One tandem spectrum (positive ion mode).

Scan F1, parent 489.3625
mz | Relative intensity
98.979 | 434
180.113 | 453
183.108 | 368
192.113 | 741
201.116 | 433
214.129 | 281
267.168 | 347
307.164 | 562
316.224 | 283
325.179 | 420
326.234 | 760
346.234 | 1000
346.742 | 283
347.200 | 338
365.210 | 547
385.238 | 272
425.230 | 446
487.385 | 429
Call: No confident match or formula. RT = 9.1 min

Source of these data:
Organism or sample type: Homo sapiens
MS platform: maXis
Study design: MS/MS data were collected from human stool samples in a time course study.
Method: maXis instrument, MS/MS
Material: stool
Data set: Human Stool Study from Human Stool
Tags: Human, Time Course, Stool
